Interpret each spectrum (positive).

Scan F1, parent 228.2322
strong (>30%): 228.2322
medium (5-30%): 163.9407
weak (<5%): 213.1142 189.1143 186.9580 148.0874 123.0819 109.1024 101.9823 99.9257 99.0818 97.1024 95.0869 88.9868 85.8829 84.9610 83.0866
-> Best ion formula, uncertain: C14H30NO+. Eluted at 170 s.

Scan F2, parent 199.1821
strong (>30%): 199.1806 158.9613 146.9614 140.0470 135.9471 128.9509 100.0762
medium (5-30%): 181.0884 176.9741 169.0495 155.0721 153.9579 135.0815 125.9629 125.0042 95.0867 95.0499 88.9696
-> By mass alone: 100.0762 C5H10NO+. No formula scored well. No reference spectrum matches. Eluted at 170 s.

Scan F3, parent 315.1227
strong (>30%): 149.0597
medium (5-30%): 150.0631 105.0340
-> Likely Diethylene glycol dibenzoate, O=C(OCCOCCOC(=O)c1ccccc1)c1ccccc1 or a close isomer (C18H18O5, [M+H]+). Eluted at 170 s.
Peak assignments: 105.0340 C7H5O+; 149.0597 C9H9O2+
Structure candidates for C18H18O5 [M+H]+, most likely first: Diethylene glycol dibenzoate, O=C(OCCOCCOC(=O)c1ccccc1)c1ccccc1 (42%); none of these (58%)

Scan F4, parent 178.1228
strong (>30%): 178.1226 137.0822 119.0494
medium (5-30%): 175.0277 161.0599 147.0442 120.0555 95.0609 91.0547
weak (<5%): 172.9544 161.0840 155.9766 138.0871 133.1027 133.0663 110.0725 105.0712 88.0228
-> Ion formula C11H16NO+; adduct and structure open. A better scan would help confirm this. Eluted at 171 s.

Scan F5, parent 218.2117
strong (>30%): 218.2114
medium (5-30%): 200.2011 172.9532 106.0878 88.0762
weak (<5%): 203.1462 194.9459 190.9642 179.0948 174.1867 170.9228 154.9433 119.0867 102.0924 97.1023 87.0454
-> Ion formula C12H28NO2+; adduct and structure open. Eluted at 171 s.

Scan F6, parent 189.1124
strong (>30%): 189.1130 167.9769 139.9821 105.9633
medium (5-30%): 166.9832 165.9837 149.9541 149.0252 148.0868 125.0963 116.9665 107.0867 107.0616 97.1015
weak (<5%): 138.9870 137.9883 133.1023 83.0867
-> Best ion formula, uncertain: C9H17O4+. Much of the strong signal is not assigned to this ion. Eluted at 171 s.

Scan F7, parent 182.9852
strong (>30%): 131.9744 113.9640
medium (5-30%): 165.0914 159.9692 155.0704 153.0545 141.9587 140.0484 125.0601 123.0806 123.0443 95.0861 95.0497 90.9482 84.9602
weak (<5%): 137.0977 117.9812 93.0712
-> Reads as iron adduct ion (FeC5H7N2O2+). Eluted at 171 s.

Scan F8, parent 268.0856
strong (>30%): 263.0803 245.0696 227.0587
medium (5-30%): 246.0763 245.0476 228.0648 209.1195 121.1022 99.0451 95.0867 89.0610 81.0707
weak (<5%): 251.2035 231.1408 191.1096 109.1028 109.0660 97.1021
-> By mass alone: 121.1022 C9H13+, 99.0451 C5H7O2+, 81.0707 C6H9+. No formula scored well. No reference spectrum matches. Eluted at 172 s.

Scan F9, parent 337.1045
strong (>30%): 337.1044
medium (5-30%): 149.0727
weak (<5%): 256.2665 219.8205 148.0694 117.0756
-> Ion formula C18H18NaO5+; adduct and structure open. Another ion of the same compound would help confirm this. Eluted at 172 s.

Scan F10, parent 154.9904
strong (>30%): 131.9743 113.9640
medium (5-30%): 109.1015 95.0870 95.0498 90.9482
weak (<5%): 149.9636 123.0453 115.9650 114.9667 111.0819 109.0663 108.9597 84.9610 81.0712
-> Reads as iron adduct ion (FeC4H7N2O+). Eluted at 172 s.

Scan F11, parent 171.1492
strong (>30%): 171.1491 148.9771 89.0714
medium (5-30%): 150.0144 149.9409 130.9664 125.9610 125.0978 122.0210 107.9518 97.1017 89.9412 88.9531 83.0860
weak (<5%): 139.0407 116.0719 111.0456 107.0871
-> Best ion formula, uncertain: C9H19N2O+. Eluted at 174 s.

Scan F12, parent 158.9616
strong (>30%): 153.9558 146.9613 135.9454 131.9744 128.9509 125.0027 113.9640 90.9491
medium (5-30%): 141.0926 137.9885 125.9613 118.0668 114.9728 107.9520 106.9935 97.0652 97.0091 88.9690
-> Likely inorganic or metal-containing ion. Eluted at 175 s.

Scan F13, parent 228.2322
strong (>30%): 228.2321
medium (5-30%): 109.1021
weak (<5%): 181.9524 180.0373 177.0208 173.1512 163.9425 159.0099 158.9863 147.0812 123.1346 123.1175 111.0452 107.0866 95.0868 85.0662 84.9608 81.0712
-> Best ion formula, uncertain: C14H30NO+. Eluted at 175 s.

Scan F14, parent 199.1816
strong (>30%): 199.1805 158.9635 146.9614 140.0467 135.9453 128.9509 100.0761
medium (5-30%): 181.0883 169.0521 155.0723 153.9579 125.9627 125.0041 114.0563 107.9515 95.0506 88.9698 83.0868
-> By mass alone: 100.0761 C5H10NO+. No formula scored well. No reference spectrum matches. Eluted at 175 s.

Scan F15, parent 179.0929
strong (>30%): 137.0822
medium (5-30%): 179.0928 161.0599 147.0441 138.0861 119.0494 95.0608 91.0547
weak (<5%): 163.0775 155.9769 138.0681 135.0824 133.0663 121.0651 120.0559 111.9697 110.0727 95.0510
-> Best ion formula, uncertain: C8H11N4O+. Eluted at 177 s.
Peak assignments: 95.0608 C5H7N2+; 120.0559 C6H6N3+; 137.0822 C6H9N4+; 147.0441 C7H5N3O+•; 179.0928 precursor

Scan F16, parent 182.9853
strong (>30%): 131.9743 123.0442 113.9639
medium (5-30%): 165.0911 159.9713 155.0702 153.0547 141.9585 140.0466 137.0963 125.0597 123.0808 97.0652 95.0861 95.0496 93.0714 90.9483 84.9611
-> Reads as iron adduct ion (FeC5H7N2O2+). Eluted at 177 s.

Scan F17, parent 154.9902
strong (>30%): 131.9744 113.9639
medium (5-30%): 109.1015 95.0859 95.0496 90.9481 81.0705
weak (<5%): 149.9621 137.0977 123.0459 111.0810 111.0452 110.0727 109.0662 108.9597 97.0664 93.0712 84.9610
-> Reads as iron adduct ion (FeC4H7N2O+). Eluted at 177 s.

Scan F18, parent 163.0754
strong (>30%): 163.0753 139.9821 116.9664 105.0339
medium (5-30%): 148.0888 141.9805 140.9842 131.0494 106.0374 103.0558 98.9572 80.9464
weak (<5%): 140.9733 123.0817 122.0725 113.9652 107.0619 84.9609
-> Ion formula C10H11O2+; adduct and structure open. Much of the strong signal is not assigned to this ion. Eluted at 178 s.

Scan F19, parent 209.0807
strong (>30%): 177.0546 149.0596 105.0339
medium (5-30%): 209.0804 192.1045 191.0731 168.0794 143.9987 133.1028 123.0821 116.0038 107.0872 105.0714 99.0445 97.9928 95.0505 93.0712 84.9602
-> Likely formula C11H12O4 ([M+H]+, ion C11H13O4+). Eluted at 178 s.
Peak assignments: 93.0712 C7H9+; 95.0505 C6H7O+; 99.0445 C5H7O2+; 105.0339 C7H5O+; 149.0596 C9H9O2+; 168.0794 C9H12O3+•; 177.0546 C10H9O3+; 209.0804 precursor
Structure candidates for C11H12O4 [M+H]+, most likely first: methyl 2-methoxy-3-oxo-3-phenylpropanoate, COC(=O)C(OC)C(=O)c1ccccc1 (7%); 3,3-dimethoxy-1-phenylpropane-1,2-dione, COC(OC)C(=O)C(=O)c1ccccc1 (4%); none of these (89%)

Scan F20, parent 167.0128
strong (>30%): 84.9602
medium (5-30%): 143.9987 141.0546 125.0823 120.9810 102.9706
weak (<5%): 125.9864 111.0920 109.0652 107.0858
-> Likely inorganic or metal-containing ion. Eluted at 178 s.

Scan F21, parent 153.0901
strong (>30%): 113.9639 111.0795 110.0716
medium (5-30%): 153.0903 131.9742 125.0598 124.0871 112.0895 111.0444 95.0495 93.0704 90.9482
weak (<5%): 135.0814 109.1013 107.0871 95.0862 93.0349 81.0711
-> Best ion formula, uncertain: C9H13O2+. Possibly formed in the source. Eluted at 179 s.

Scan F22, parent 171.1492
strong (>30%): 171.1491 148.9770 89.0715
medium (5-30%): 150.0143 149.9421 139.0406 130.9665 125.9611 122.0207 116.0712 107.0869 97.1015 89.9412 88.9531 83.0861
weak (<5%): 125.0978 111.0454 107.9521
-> Likely formula C9H18N2O ([M+H]+, ion C9H19N2O+). Eluted at 179 s.
Peak assignments: 83.0861 C6H11+; 89.0715 C3H9N2O+; 97.1015 C7H13+; 107.0869 C8H11+; 171.1491 precursor
Structure candidates for C9H18N2O [M+H]+, most likely first: 1-Cyclohexyl-3-ethylurea, CCNC(=O)NC1CCCCC1 (13%); none of these (87%)

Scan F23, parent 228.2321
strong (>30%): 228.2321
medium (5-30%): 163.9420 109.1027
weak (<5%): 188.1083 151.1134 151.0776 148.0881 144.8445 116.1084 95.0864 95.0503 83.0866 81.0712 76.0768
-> Best ion formula, uncertain: C14H30NO+. Eluted at 180 s.

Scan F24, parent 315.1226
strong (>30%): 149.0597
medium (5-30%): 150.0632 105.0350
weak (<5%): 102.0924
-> Likely Diethylene glycol dibenzoate, O=C(OCCOCCOC(=O)c1ccccc1)c1ccccc1 or a close isomer (C18H18O5, [M+H]+). Eluted at 181 s.
Peak assignments: 149.0597 C9H9O2+
Structure candidates for C18H18O5 [M+H]+, most likely first: Diethylene glycol dibenzoate, O=C(OCCOCCOC(=O)c1ccccc1)c1ccccc1 (42%); none of these (58%)

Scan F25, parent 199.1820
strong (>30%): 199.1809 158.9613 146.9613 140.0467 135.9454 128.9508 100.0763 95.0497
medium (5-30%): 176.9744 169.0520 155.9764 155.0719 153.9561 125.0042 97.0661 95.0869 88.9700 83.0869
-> By mass alone: 100.0763 C5H10NO+. No formula scored well. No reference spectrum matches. Eluted at 181 s.

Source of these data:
Source given for the study: environmental samples
Acquired on: Q-Exactive
Preparation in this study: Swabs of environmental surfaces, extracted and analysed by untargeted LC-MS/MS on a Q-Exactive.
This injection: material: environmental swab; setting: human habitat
Project: MS Human Habitat Group 2
